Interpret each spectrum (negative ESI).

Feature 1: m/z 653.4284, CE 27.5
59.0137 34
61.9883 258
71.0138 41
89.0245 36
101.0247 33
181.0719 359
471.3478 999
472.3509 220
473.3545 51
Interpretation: Formula candidates: C35H62N2O7P-, score 0.81. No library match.

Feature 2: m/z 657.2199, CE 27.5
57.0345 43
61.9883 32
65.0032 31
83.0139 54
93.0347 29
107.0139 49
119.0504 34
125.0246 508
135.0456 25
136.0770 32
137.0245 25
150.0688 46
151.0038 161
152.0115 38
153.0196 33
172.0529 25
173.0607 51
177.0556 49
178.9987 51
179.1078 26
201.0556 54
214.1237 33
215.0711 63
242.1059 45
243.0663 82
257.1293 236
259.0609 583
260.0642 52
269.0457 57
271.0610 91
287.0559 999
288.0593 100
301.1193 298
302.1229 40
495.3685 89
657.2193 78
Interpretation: Small ions: 125.0246 C6H5O3-, 83.0139 C4H3O2-. No confident formula. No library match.

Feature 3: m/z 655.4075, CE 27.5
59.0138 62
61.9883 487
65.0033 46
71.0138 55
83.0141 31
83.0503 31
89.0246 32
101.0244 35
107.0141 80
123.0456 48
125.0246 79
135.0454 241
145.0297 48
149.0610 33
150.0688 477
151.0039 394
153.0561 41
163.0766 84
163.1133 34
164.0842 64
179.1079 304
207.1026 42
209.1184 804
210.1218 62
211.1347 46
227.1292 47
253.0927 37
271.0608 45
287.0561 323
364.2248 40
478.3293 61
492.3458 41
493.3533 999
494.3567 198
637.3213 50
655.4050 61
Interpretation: Small ions: 125.0246 C6H5O3-, 71.0138 C3H3O2-, 59.0138 C2H3O2-. No confident formula. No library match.

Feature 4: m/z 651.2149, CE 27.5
57.0344 32 C3H5O-
59.0138 109 C2H3O2-
68.9981 16 C3HO2-
69.0343 11 C4H5O-
71.0138 151 C3H3O2-
72.9931 44 C2HO3-
73.0294 19 C3H5O2-
75.0087 243 C2H3O3-
83.0139 13 C4H3O2-
85.0295 151 C4H5O2-
87.0088 83 C3H3O3-
89.0244 40 C3H5O3-
95.0138 25 C5H3O2-
97.0297 12 C5H5O2-
99.0089 86 C4H3O3-
101.0244 11 C4H5O3-
111.0088 16 C5H3O3-
113.0246 104 C5H5O3-
117.0194 15 C4H5O4-
129.0195 93 C5H5O4-
135.1181 38 C10H15-
159.0297 25 C6H7O5-
161.0972 52 C11H13O-
177.0405 175 C6H9O6-
179.1078 142 C11H15O2-
180.1111 12
195.0511 102 C6H11O7-
231.0507 13 C9H11O7-
249.0614 93 C9H13O8-
267.0720 34 C9H15O9-
429.1767 18 C20H29O10-
473.1645 38
475.1802 25
633.2049 135 C27H37O17- (loss of H2O)
634.2097 24
651.2150 999 C27H39O18- (precursor)
Interpretation: Best ion formula, uncertain: C27H39O18-. Confidence 0.63.

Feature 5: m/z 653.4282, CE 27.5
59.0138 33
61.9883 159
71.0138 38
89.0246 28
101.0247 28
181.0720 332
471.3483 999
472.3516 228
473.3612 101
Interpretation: Formula candidates: C35H62N2O7P-, score 0.66. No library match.

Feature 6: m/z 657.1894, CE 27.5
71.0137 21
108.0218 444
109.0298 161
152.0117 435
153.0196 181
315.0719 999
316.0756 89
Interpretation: Small ions: 109.0298 C6H5O2-. Formula candidates: C36H34O10P-, score 0.28; C25H37O20-, score 0.19. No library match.

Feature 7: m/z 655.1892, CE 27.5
59.0138 48 C2H3O2-
61.9883 34
117.0348 310 C8H5O-
119.0504 38
145.0298 999 C9H5O2-
146.0332 52
163.0405 55 C9H7O3-
595.1665 20
613.1788 32
655.1879 107 C29H35O17- (precursor)
Interpretation: Tentatively CC(=O)OCC1OC(CO)(OC2OC(COC(C)=O)C(OC(C)=O)C(OC(C)=O)C2O)C(OC(=O)C=Cc2ccc(O)cc2)C1O or a related isomer (C29H36O17, [M-H]-). Class: Carboxylic acids and derivatives. Confidence 0.51.

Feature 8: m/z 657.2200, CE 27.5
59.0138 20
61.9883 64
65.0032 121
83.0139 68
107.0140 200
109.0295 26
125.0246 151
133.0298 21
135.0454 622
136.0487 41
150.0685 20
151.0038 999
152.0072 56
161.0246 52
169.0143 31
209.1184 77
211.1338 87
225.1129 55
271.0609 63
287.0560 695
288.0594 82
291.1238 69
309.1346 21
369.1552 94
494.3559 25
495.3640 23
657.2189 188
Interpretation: Small ions: 125.0246 C6H5O3-, 83.0139 C4H3O2-. No confident formula. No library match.

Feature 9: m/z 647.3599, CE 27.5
117.0348 244 C8H5O-
119.0504 68 C8H7O-
145.0296 999 C9H5O2-
146.0330 54
163.0402 43 C9H7O3-
647.3595 589 C39H51O8- (precursor)
Interpretation: Best ion formula, uncertain: C39H51O8-. Confidence 0.67.

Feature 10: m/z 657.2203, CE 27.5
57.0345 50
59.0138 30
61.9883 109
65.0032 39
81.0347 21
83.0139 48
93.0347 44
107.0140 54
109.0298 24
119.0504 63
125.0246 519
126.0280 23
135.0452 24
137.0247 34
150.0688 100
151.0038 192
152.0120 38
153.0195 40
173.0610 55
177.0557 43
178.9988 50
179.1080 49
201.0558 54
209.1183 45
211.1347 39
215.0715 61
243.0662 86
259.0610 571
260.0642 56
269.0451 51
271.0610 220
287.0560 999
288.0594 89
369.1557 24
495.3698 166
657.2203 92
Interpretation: Small ions: 125.0246 C6H5O3-. Formula candidates: C33H37O14-, score 0.20. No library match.

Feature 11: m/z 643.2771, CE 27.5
59.0138 95 C2H3O2-
61.9883 65
71.0138 58 C3H3O2-
83.0139 37 C4H3O2-
89.0245 43 C3H5O3-
93.0346 18 C6H5O-
97.0295 33 C5H5O2-
101.0245 37 C4H5O3-
108.0218 17
109.0296 85 C6H5O2-
113.0245 17 C5H5O3-
121.0298 38 C7H5O2-
122.0375 93 C7H6O2-•
123.0455 69 C7H7O2-
124.0167 28
125.0248 19 C6H5O3-
135.0456 18 C8H7O2-
137.0246 259 C7H5O3-
139.0406 20 C7H7O3-
149.0247 25 C8H5O3-
151.0402 34 C8H7O3-
159.0454 24 C10H7O2-
161.0609 36 C10H9O2-
164.0117 46
165.0195 375 C8H5O4-
166.0231 17
177.0558 22 C10H9O3-
179.0352 39 C9H7O4-
187.0402 21 C11H7O3-
203.0714 62 C12H11O3-
205.0507 95 C11H9O4-
419.2225 34 C27H31O4-
481.2239 21 C28H33O7-
491.2285 28 C26H35O9-
599.2865 17 C33H43O10- (loss of CO2)
643.2769 999 C34H43O12- (precursor)
Interpretation: Best ion formula, uncertain: C34H43O12-. Confidence 0.85.

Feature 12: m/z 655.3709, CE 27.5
59.0138 33
61.9883 71
65.0033 32
71.0138 30
83.0139 22
83.0503 41 C5H7O-
93.0346 20
101.0246 21
107.0140 52
125.0247 33
135.0454 163 C8H7O2-
136.0533 99
137.0246 31
145.0298 33
150.0688 30
151.0039 250
163.1129 35
165.0923 144 C10H13O2-
165.1286 21
171.1030 26
185.1186 23
209.1183 999 C12H17O3-
210.1217 77
211.1339 26
227.1287 59 C12H19O4-
253.0928 42 C9H17O8-
271.0612 20
287.0560 214 C15H11O6-
288.0592 23
327.2175 80 C18H31O5-
475.3056 26
493.3117 106
637.3236 44
655.3719 293 C34H55O12- (precursor)
Interpretation: Likely formula C34H56O12 ([M-H]-, ion C34H55O12-). Confidence 0.73.

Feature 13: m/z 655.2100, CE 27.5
55.0188 27
57.0345 25
59.0138 127 C2H3O2-
71.0138 327 C3H3O2-
73.0295 134 C3H5O2-
83.0139 57 C4H3O2-
85.0295 188 C4H5O2-
89.0244 29
95.0140 20
99.0089 55 C4H3O3-
101.0245 255 C4H5O3-
113.0246 132 C5H5O3-
159.0299 39
161.0456 156 C6H9O5-
269.1029 104 C13H17O6-
313.0927 999 C14H17O8-
314.0963 102
Interpretation: Best ion formula, uncertain: C26H39O19-. Confidence 0.51.

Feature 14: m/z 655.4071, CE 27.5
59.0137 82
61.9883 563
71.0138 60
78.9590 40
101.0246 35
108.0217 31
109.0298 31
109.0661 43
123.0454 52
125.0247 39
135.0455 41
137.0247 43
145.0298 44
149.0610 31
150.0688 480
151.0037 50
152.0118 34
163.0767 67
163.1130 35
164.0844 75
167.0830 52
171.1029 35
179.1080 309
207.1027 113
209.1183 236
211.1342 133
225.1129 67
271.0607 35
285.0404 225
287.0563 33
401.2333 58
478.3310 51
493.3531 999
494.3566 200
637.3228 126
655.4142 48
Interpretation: Small ions: 167.0830 C8H11N2O2-, 123.0454 C7H7O2-, 71.0138 C3H3O2-, 59.0137 C2H3O2-. No confident formula. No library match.

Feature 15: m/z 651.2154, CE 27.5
57.0345 40 C3H5O-
59.0138 146 C2H3O2-
69.0346 15 C4H5O-
71.0139 186 C3H3O2-
72.9931 54 C2HO3-
73.0295 30 C3H5O2-
75.0088 275 C2H3O3-
83.0139 15 C4H3O2-
85.0296 182 C4H5O2-
87.0088 85 C3H3O3-
89.0245 42 C3H5O3-
95.0140 36 C5H3O2-
97.0296 17 C5H5O2-
99.0089 105 C4H3O3-
103.0039 14 C3H3O4-
111.0090 23 C5H3O3-
113.0246 150 C5H5O3-
117.0195 19 C4H5O4-
129.0195 102 C5H5O4-
135.1181 19 C10H15-
159.0301 34 C6H7O5-
159.0817 32 C11H11O-
161.0973 81 C11H13O-
177.0406 176 C6H9O6-
179.1079 215 C11H15O2-
180.1111 14
195.0510 223 C6H11O7-
249.0614 90 C9H13O8-
267.0720 32 C9H15O9-
411.1649 21 C20H27O9-
429.1761 15 C20H29O10-
455.1573 25 C21H27O11-
473.1663 113 C21H29O12-
633.2050 186 C27H37O17- (loss of H2O)
634.2084 33
651.2150 999 C27H39O18- (precursor)
Interpretation: Best ion formula, uncertain: C27H39O18-. Confidence 0.63.

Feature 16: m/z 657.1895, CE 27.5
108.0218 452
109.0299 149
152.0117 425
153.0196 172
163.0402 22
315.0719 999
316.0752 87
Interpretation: Small ions: 109.0299 C6H5O2-. Formula candidates: C36H34O10P-, score 0.21; C25H37O20-, score 0.18. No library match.
